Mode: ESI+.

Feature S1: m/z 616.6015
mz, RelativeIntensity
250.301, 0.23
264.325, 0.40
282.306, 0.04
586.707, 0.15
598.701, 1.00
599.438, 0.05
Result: The ion is C41H78NO2+. A better scan would help confirm this. Much of the strong signal is not assigned to this ion. RT = 63.3 min

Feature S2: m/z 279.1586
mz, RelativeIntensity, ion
149.023, 1.00, C8H5O3+
Result: Ion C16H23O4+, likely [M+H]+ of C16H22O4; structure open. Likely class: Benzene and substituted derivatives. A better scan would help confirm this. RT = 63.3 min.
Chance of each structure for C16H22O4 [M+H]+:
  Dibutyl phthalate, CCCCOC(=O)c1ccccc1C(=O)OCCCC, p=0.30
  Diisobutyl phthalate, CC(C)COC(=O)c1ccccc1C(=O)OCC(C)C, p=0.06
  MEHP, CCCCC(CC)COC(=O)c1ccccc1C(=O)O, p=0.04
  other, p=0.60

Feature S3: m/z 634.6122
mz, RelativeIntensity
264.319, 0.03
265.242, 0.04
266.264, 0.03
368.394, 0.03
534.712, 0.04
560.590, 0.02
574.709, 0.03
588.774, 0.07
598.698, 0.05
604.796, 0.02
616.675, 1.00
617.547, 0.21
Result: The ion is C41H80NO3+. A better scan would help confirm this. Much of the strong signal is not assigned to this ion. RT = 63.3 min

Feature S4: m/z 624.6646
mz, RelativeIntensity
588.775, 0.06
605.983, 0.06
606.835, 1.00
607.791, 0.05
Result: The ion is C41H86NO2+. A better scan would help confirm this. RT = 63.3 min

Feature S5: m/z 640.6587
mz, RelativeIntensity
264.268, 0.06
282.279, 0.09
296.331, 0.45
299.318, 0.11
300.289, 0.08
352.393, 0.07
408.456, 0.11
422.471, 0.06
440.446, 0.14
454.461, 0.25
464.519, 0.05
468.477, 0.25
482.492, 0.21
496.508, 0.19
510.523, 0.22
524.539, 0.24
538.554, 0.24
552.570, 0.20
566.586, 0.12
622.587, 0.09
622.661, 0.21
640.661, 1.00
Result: Tentative formulas, best first: C41H86NO3+ (90% of fragment height). RT = 63.3 min

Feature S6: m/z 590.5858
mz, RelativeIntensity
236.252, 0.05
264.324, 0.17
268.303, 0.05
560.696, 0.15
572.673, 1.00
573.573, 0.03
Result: Reads as inorganic or metal-containing ion. RT = 63.4 min

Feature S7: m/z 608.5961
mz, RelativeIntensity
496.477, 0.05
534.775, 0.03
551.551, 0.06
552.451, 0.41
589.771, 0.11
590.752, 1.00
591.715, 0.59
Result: Tentative composition C39H78NO3+. A better scan would help confirm this. RT = 63.4 min

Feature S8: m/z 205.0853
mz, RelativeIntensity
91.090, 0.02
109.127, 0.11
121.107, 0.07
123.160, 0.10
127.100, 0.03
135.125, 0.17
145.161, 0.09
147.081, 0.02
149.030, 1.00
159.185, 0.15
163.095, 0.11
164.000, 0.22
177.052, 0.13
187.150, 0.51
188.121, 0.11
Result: The ion is C12H13O3+. A better scan would help confirm this. Much of the strong signal is not assigned to this ion. RT = 63.5 min

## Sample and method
Organism: Homo sapiens
Mass spectrometer: LTQ Orbitrap Velos
Study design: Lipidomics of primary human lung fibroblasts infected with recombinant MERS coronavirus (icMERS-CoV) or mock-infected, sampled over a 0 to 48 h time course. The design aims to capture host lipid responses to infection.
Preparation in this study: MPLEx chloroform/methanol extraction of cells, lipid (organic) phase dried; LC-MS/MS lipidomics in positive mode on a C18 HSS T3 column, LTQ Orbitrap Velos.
Sample metadata: time: 48 h; treatment: mock infection (control); method: lipidomics LC-MS/MS, HSST3 column, positive mode; material: primary lung fibroblasts
Project: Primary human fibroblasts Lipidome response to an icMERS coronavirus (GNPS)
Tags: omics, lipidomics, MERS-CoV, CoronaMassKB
